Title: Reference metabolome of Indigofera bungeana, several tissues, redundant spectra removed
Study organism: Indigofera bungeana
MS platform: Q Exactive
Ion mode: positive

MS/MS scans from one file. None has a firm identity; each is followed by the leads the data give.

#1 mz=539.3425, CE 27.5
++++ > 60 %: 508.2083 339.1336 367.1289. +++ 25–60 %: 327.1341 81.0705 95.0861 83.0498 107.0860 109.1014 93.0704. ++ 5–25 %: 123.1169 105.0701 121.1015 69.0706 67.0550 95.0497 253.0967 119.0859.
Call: By mass alone: 123.1169 C9H15+, 121.1015 C9H13+, 119.0859 C9H11+, 109.1014 C8H13+, 107.0860 C8H11+, 105.0701 C8H9+, 95.0861 C7H11+, 93.0704 C7H9+. Formula: undetermined. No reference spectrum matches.

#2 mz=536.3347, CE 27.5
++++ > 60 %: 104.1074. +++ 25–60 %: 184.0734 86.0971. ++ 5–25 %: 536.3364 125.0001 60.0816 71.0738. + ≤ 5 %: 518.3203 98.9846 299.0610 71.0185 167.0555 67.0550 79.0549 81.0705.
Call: Tentatively the lipid LPC 18:2;O (C26H50NO8P, [M+H]+).
Annotated peaks: m/z 60.0816 C3H10N+; m/z 86.0971 C5H12N+; m/z 104.1074 C5H14NO+; m/z 125.0001 C2H6O4P+; m/z 184.0734 C5H15NO4P+; m/z 536.3364 C26H51NO8P+ (precursor)

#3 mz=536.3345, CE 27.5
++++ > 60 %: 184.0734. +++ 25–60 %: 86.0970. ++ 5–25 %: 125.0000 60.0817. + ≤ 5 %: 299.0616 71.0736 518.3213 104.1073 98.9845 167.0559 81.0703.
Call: C26H51NO8P+; most likely C26H50NO8P as [M+H]+. No structure assigned. Likely class: Glycerophospholipids.
Annotated peaks: m/z 60.0817 C3H10N+; m/z 86.0970 C5H12N+; m/z 125.0000 C2H6O4P+; m/z 184.0734 C5H15NO4P+

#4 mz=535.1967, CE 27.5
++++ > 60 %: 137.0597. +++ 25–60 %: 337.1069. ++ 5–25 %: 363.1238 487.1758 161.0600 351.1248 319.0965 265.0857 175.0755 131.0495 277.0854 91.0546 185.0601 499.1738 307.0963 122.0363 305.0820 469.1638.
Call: [M+H]+ of C30H30O9; a weak lead is COc1cc(C2Oc3c(OC)cc(C4Oc5c(OC)cc(C=CC=O)cc5C4CO)cc3C2CO)ccc1O or something close to it.
Annotated peaks: m/z 91.0546 C7H7+; m/z 122.0363 C7H6O2+•; m/z 131.0495 C9H7O+; m/z 137.0597 C8H9O2+; m/z 161.0600 C10H9O2+; m/z 175.0755 C11H11O2+; m/z 185.0601 C12H9O2+; m/z 265.0857 C17H13O3+; m/z 277.0854 C18H13O3+; m/z 305.0820 C19H13O4+; m/z 307.0963 C19H15O4+; m/z 319.0965 C20H15O4+; m/z 337.1069 C20H17O5+ (loss of C10H14O4); m/z 363.1238 C22H19O5+ (loss of C8H12O4); m/z 469.1638 C29H25O6+ (loss of CH6O3); m/z 487.1758 C29H27O7+ (loss of CH4O2)
Candidates for C30H30O9 [M+H]+, with the chance of each: COc1cc(C2Oc3c(OC)cc(C4Oc5c(OC)cc(C=CC=O)cc5C4CO)cc3C2CO)ccc1O (43%); not listed (57%)

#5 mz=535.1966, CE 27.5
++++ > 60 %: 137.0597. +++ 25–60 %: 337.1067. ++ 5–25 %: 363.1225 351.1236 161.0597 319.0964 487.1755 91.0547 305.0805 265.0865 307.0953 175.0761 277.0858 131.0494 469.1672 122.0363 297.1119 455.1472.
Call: [M+H]+ of C30H30O9; a weak lead is COc1cc(C2Oc3c(OC)cc(C4Oc5c(OC)cc(C=CC=O)cc5C4CO)cc3C2CO)ccc1O or something close to it.
Annotated peaks: m/z 91.0547 C7H7+; m/z 131.0494 C9H7O+; m/z 137.0597 C8H9O2+; m/z 161.0597 C10H9O2+; m/z 175.0761 C11H11O2+; m/z 265.0865 C17H13O3+; m/z 277.0858 C18H13O3+; m/z 297.1119 C18H17O4+; m/z 305.0805 C19H13O4+; m/z 319.0964 C20H15O4+; m/z 337.1067 C20H17O5+ (loss of C10H14O4); m/z 351.1236 C21H19O5+ (loss of C9H12O4); m/z 363.1225 C22H19O5+ (loss of C8H12O4); m/z 487.1755 C29H27O7+ (loss of CH4O2)
Candidates for C30H30O9 [M+H]+, with the chance of each: COc1cc(C2Oc3c(OC)cc(C4Oc5c(OC)cc(C=CC=O)cc5C4CO)cc3C2CO)ccc1O (37%); not listed (63%)

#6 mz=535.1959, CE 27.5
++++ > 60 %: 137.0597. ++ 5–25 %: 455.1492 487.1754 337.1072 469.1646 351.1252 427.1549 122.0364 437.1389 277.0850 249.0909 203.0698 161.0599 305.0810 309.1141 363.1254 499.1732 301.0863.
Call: [M+H]+ of C30H30O9; a weak lead is COc1cc(C2Oc3c(OC)cc(C4Oc5c(OC)cc(C=CC=O)cc5C4CO)cc3C2CO)ccc1O or something close to it.
Annotated peaks: m/z 137.0597 C8H9O2+; m/z 161.0599 C10H9O2+; m/z 203.0698 C12H11O3+; m/z 249.0909 C17H13O2+; m/z 301.0863 C20H13O3+; m/z 305.0810 C19H13O4+; m/z 337.1072 C20H17O5+ (loss of C10H14O4); m/z 427.1549 C27H23O5+ (loss of C3H8O4); m/z 437.1389 C28H21O5+ (loss of C2H10O4); m/z 455.1492 C28H23O6+ (loss of C2H8O3); m/z 469.1646 C29H25O6+ (loss of CH6O3); m/z 487.1754 C29H27O7+ (loss of CH4O2)
Candidates for C30H30O9 [M+H]+, with the chance of each: COc1cc(C2Oc3c(OC)cc(C4Oc5c(OC)cc(C=CC=O)cc5C4CO)cc3C2CO)ccc1O (43%); not listed (57%)

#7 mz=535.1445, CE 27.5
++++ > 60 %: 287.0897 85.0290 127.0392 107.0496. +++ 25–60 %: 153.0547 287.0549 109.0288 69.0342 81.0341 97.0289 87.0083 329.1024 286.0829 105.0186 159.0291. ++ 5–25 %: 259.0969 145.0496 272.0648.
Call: C25H27O13+; most likely C25H26O13 as [M+H]+. No structure assigned. Likely class: Isoflavonoids.
Annotated peaks: m/z 69.0342 C4H5O+; m/z 81.0341 C5H5O+; m/z 85.0290 C4H5O2+; m/z 87.0083 C3H3O3+; m/z 97.0289 C5H5O2+; m/z 105.0186 C3H5O4+; m/z 107.0496 C7H7O+; m/z 109.0288 C6H5O2+; m/z 127.0392 C6H7O3+; m/z 145.0496 C6H9O4+; m/z 153.0547 C8H9O3+; m/z 159.0291 C6H7O5+; m/z 259.0969 C15H15O4+; m/z 286.0829 C16H14O5+•; m/z 287.0549 C15H11O6+; m/z 329.1024 C18H17O6+
Candidates for C25H26O13 [M+H]+, with the chance of each: COc1ccc2c(c1O)OC1c3ccc(OC4OC(COC(=O)CC(=O)O)C(O)C(O)C4O)cc3OCC21 (in silico) (7%); COc1ccc2c(c1)OC1c3c(O)cc(OC4OC(COC(=O)CC(=O)O)C(O)C(O)C4O)cc3OCC21 (6%); not listed (87%)

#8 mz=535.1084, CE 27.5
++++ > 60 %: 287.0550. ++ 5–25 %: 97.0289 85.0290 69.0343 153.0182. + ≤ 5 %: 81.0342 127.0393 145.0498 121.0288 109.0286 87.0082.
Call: [M+H]+ of C24H22O14; probably UNII-Y21Y84KXUM, O=C(O)CC(=O)OCC1OC(Oc2c(-c3ccc(O)cc3)oc3cc(O)cc(O)c3c2=O)C(O)C(O)C1O or a near isomer. Likely class: Flavonoids.
Annotated peaks: m/z 69.0343 C4H5O+; m/z 81.0342 C5H5O+; m/z 85.0290 C4H5O2+; m/z 97.0289 C5H5O2+; m/z 153.0182 C7H5O4+; m/z 287.0550 C15H11O6+
Candidates for C24H22O14 [M+H]+, with the chance of each: UNII-Y21Y84KXUM, O=C(O)CC(=O)OCC1OC(Oc2c(-c3ccc(O)cc3)oc3cc(O)cc(O)c3c2=O)C(O)C(O)C1O (75%); not listed (25%)

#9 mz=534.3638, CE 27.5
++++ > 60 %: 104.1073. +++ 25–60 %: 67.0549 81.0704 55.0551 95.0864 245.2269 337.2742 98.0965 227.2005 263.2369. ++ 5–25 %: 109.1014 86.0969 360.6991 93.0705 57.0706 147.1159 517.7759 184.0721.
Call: Best ion formula, uncertain: C27H52NO9+.
Annotated peaks: m/z 55.0551 C4H7+; m/z 57.0706 C4H9+; m/z 67.0549 C5H7+; m/z 81.0704 C6H9+; m/z 93.0705 C7H9+; m/z 95.0864 C7H11+; m/z 109.1014 C8H13+; m/z 147.1159 C11H15+; m/z 227.2005 C14H27O2+; m/z 245.2269 C18H29+; m/z 263.2369 C18H31O+; m/z 337.2742 C21H37O3+ (loss of C6H15NO6)

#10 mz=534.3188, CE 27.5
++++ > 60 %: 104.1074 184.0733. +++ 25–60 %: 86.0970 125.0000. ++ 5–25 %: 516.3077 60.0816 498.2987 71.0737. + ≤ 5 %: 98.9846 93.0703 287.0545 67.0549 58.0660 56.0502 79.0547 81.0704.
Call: Likely the lipid PC 18:2 (C26H48NO8P, [M+H]+).
Annotated peaks: m/z 60.0816 C3H10N+; m/z 86.0970 C5H12N+; m/z 93.0703 C7H9+; m/z 98.9846 H4O4P+; m/z 104.1074 C5H14NO+; m/z 125.0000 C2H6O4P+; m/z 184.0733 C5H15NO4P+; m/z 498.2987 C26H45NO6P+ (loss of 2 H2O); m/z 516.3077 C26H47NO7P+ (loss of H2O)

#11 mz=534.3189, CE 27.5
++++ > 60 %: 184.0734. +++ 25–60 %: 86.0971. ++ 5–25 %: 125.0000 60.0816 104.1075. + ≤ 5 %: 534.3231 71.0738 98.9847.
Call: Likely the lipid PC 18:2 (C26H48NO8P, [M+H]+).
Annotated peaks: m/z 60.0816 C3H10N+; m/z 86.0971 C5H12N+; m/z 104.1075 C5H14NO+; m/z 125.0000 C2H6O4P+; m/z 184.0734 C5H15NO4P+; m/z 534.3231 C26H49NO8P+ (precursor)

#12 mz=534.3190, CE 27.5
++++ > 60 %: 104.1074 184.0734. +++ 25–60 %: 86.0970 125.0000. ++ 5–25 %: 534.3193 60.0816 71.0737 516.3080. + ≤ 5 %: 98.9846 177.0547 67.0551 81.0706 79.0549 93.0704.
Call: Likely the lipid PC 18:2 (C26H48NO8P, [M+H]+).
Annotated peaks: m/z 60.0816 C3H10N+; m/z 86.0970 C5H12N+; m/z 98.9846 H4O4P+; m/z 104.1074 C5H14NO+; m/z 125.0000 C2H6O4P+; m/z 184.0734 C5H15NO4P+; m/z 516.3080 C26H47NO7P+ (loss of H2O); m/z 534.3193 C26H49NO8P+ (precursor)

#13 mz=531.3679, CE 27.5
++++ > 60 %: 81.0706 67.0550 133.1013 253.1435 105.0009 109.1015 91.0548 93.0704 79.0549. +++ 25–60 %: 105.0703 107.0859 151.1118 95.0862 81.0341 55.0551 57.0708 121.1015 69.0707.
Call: C32H51O6+; most likely C32H50O6 as [M+H]+. No structure assigned.
Annotated peaks: m/z 55.0551 C4H7+; m/z 57.0708 C4H9+; m/z 67.0550 C5H7+; m/z 69.0707 C5H9+; m/z 79.0549 C6H7+; m/z 81.0341 C5H5O+; m/z 81.0706 C6H9+; m/z 91.0548 C7H7+; m/z 93.0704 C7H9+; m/z 95.0862 C7H11+; m/z 105.0703 C8H9+; m/z 107.0859 C8H11+; m/z 109.1015 C8H13+; m/z 121.1015 C9H13+; m/z 133.1013 C10H13+; m/z 151.1118 C10H15O+; m/z 253.1435 C14H21O4+

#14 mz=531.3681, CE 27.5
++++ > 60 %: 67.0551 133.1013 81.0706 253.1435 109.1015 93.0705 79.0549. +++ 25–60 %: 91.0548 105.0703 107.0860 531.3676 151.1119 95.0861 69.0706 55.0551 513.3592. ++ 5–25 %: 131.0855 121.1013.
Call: C32H51O6+; most likely C32H50O6 as [M+H]+. No structure assigned.
Annotated peaks: m/z 55.0551 C4H7+; m/z 67.0551 C5H7+; m/z 69.0706 C5H9+; m/z 79.0549 C6H7+; m/z 81.0706 C6H9+; m/z 91.0548 C7H7+; m/z 93.0705 C7H9+; m/z 95.0861 C7H11+; m/z 105.0703 C8H9+; m/z 107.0860 C8H11+; m/z 109.1015 C8H13+; m/z 121.1013 C9H13+; m/z 131.0855 C10H11+; m/z 133.1013 C10H13+; m/z 151.1119 C10H15O+; m/z 253.1435 C14H21O4+; m/z 513.3592 C32H49O5+ (loss of H2O); m/z 531.3676 C32H51O6+ (precursor)

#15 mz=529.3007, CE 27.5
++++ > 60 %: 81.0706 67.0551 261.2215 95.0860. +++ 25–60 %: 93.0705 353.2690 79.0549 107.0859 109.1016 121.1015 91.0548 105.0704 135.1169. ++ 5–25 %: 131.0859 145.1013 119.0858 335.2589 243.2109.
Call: C27H45O10+; most likely C27H44O10 as [M+H]+. No structure assigned. Likely class: Fatty Acyls.
Annotated peaks: m/z 67.0551 C5H7+; m/z 79.0549 C6H7+; m/z 81.0706 C6H9+; m/z 91.0548 C7H7+; m/z 93.0705 C7H9+; m/z 95.0860 C7H11+; m/z 105.0704 C8H9+; m/z 107.0859 C8H11+; m/z 109.1016 C8H13+; m/z 119.0858 C9H11+; m/z 121.1015 C9H13+; m/z 131.0859 C10H11+; m/z 135.1169 C10H15+; m/z 145.1013 C11H13+; m/z 243.2109 C18H27+; m/z 261.2215 C18H29O+; m/z 335.2589 C21H35O3+ (loss of C6H10O7); m/z 353.2690 C21H37O4+ (loss of C6H8O6)
Candidates for C27H44O10 [M+H]+, with the chance of each: CCC=CCC=CCC=CCCCCCCCC(=O)OCC(O)COC1OC(C(=O)O)C(O)C(O)C1O (in silico) (13%); not listed (87%)

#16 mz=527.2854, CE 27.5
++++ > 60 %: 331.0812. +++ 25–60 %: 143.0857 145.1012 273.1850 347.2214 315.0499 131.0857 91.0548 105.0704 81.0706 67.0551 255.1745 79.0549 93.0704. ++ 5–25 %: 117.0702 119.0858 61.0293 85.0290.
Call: Best ion formula, uncertain: C27H43O10+. The call may need more than this one scan.
Annotated peaks: m/z 61.0293 C2H5O2+; m/z 67.0551 C5H7+; m/z 79.0549 C6H7+; m/z 81.0706 C6H9+; m/z 85.0290 C4H5O2+; m/z 91.0548 C7H7+; m/z 93.0704 C7H9+; m/z 105.0704 C8H9+; m/z 117.0702 C9H9+; m/z 119.0858 C9H11+; m/z 131.0857 C10H11+; m/z 143.0857 C11H11+; m/z 145.1012 C11H13+; m/z 255.1745 C18H23O+; m/z 273.1850 C18H25O2+; m/z 347.2214 C21H31O4+ (loss of C6H12O6)

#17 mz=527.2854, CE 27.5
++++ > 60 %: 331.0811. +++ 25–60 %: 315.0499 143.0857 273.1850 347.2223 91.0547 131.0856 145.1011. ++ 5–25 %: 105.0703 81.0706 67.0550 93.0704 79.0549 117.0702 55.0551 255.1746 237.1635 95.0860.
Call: Best ion formula, uncertain: C27H43O10+. The call may need more than this one scan.
Annotated peaks: m/z 55.0551 C4H7+; m/z 67.0550 C5H7+; m/z 79.0549 C6H7+; m/z 81.0706 C6H9+; m/z 91.0547 C7H7+; m/z 93.0704 C7H9+; m/z 95.0860 C7H11+; m/z 105.0703 C8H9+; m/z 117.0702 C9H9+; m/z 131.0856 C10H11+; m/z 143.0857 C11H11+; m/z 145.1011 C11H13+; m/z 237.1635 C18H21+; m/z 255.1746 C18H23O+; m/z 273.1850 C18H25O2+; m/z 347.2223 C21H31O4+ (loss of C6H12O6)

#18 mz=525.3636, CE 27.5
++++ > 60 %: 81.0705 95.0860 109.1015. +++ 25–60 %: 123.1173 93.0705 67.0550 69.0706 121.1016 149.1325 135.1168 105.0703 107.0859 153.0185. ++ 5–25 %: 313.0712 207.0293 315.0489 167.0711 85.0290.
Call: By mass alone: 149.1325 C11H17+, 135.1168 C10H15+, 123.1173 C9H15+, 121.1016 C9H13+, 109.1015 C8H13+, 107.0859 C8H11+, 105.0703 C8H9+, 95.0860 C7H11+. Formula: undetermined. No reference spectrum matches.

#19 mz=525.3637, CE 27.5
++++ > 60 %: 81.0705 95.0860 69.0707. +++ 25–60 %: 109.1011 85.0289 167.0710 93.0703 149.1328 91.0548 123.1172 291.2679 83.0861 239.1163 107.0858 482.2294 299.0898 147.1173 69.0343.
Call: By mass alone: 149.1328 C11H17+, 147.1173 C11H15+, 123.1172 C9H15+, 109.1011 C8H13+, 107.0858 C8H11+, 95.0860 C7H11+, 93.0703 C7H9+, 91.0548 C7H7+, 85.0289 C4H5O2+. Formula: undetermined. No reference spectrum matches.

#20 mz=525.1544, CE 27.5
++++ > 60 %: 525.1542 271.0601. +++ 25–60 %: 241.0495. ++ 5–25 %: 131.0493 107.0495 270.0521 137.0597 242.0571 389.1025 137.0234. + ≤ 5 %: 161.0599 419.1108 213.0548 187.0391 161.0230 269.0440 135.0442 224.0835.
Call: Best ion formula, uncertain: C31H25O8+.
Annotated peaks: m/z 107.0495 C7H7O+; m/z 131.0493 C9H7O+; m/z 137.0234 C7H5O3+; m/z 137.0597 C8H9O2+; m/z 161.0230 C9H5O3+; m/z 161.0599 C10H9O2+; m/z 187.0391 C11H7O3+; m/z 213.0548 C13H9O3+; m/z 241.0495 C14H9O4+; m/z 242.0571 C14H10O4+•; m/z 270.0521 C15H10O5+•; m/z 271.0601 C15H11O5+; m/z 389.1025 C23H17O6+ (loss of C8H8O2); m/z 525.1542 C31H25O8+ (precursor)

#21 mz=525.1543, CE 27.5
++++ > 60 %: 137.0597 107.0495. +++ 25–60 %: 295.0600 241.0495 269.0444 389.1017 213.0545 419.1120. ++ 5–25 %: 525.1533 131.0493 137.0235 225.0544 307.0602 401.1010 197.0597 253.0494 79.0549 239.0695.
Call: C31H25O8+; most likely C31H24O8 as [M+H]+. No structure assigned.
Annotated peaks: m/z 79.0549 C6H7+; m/z 107.0495 C7H7O+; m/z 131.0493 C9H7O+; m/z 137.0235 C7H5O3+; m/z 137.0597 C8H9O2+; m/z 197.0597 C13H9O2+; m/z 213.0545 C13H9O3+; m/z 225.0544 C14H9O3+; m/z 239.0695 C15H11O3+; m/z 241.0495 C14H9O4+; m/z 253.0494 C15H9O4+; m/z 269.0444 C15H9O5+; m/z 295.0600 C17H11O5+; m/z 307.0602 C18H11O5+; m/z 389.1017 C23H17O6+ (loss of C8H8O2); m/z 401.1010 C24H17O6+ (loss of C7H8O2); m/z 419.1120 C24H19O7+ (loss of C7H6O); m/z 525.1533 C31H25O8+ (precursor)

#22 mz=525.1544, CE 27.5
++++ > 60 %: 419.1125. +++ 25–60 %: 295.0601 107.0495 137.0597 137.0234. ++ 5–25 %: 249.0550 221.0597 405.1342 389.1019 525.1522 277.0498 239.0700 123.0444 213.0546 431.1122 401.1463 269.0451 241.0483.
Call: C31H25O8+; most likely C31H24O8 as [M+H]+. No structure assigned.
Annotated peaks: m/z 107.0495 C7H7O+; m/z 123.0444 C7H7O2+; m/z 137.0234 C7H5O3+; m/z 137.0597 C8H9O2+; m/z 213.0546 C13H9O3+; m/z 221.0597 C15H9O2+; m/z 239.0700 C15H11O3+; m/z 249.0550 C16H9O3+; m/z 269.0451 C15H9O5+; m/z 277.0498 C17H9O4+; m/z 295.0601 C17H11O5+; m/z 389.1019 C23H17O6+ (loss of C8H8O2); m/z 405.1342 C24H21O6+ (loss of C7H4O2); m/z 419.1125 C24H19O7+ (loss of C7H6O); m/z 431.1122 C25H19O7+ (loss of C6H6O); m/z 525.1522 C31H25O8+ (precursor)

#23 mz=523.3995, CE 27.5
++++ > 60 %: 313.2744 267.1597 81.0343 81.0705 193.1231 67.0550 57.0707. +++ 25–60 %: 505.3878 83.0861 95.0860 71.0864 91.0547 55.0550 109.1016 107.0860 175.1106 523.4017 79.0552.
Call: C31H55O6+; most likely C31H54O6 as [M+H]+. No structure assigned.
Annotated peaks: m/z 55.0550 C4H7+; m/z 57.0707 C4H9+; m/z 67.0550 C5H7+; m/z 71.0864 C5H11+; m/z 79.0552 C6H7+; m/z 81.0343 C5H5O+; m/z 81.0705 C6H9+; m/z 83.0861 C6H11+; m/z 91.0547 C7H7+; m/z 95.0860 C7H11+; m/z 107.0860 C8H11+; m/z 109.1016 C8H13+; m/z 193.1231 C12H17O2+; m/z 267.1597 C15H23O4+; m/z 313.2744 C19H37O3+; m/z 505.3878 C31H53O5+ (loss of H2O); m/z 523.4017 C31H55O6+ (precursor)

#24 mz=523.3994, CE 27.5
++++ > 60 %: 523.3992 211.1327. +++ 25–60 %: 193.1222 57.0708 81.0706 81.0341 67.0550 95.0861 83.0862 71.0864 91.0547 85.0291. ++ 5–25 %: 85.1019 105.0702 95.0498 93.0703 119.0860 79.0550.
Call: Best ion formula, uncertain: C31H55O6+.
Annotated peaks: m/z 57.0708 C4H9+; m/z 67.0550 C5H7+; m/z 71.0864 C5H11+; m/z 79.0550 C6H7+; m/z 81.0341 C5H5O+; m/z 81.0706 C6H9+; m/z 83.0862 C6H11+; m/z 85.0291 C4H5O2+; m/z 85.1019 C6H13+; m/z 91.0547 C7H7+; m/z 93.0703 C7H9+; m/z 95.0498 C6H7O+; m/z 95.0861 C7H11+; m/z 105.0702 C8H9+; m/z 119.0860 C9H11+; m/z 193.1222 C12H17O2+; m/z 211.1327 C12H19O3+; m/z 523.3992 C31H55O6+ (precursor)

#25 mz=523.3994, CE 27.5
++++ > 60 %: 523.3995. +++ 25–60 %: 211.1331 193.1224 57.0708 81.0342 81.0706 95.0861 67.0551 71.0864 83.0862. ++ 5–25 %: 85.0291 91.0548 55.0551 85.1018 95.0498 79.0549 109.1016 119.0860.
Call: Best ion formula, uncertain: C31H55O6+.
Annotated peaks: m/z 55.0551 C4H7+; m/z 57.0708 C4H9+; m/z 67.0551 C5H7+; m/z 71.0864 C5H11+; m/z 79.0549 C6H7+; m/z 81.0342 C5H5O+; m/z 81.0706 C6H9+; m/z 83.0862 C6H11+; m/z 85.0291 C4H5O2+; m/z 85.1018 C6H13+; m/z 91.0548 C7H7+; m/z 95.0498 C6H7O+; m/z 95.0861 C7H11+; m/z 109.1016 C8H13+; m/z 119.0860 C9H11+; m/z 193.1224 C12H17O2+; m/z 211.1331 C12H19O3+; m/z 523.3995 C31H55O6+ (precursor)
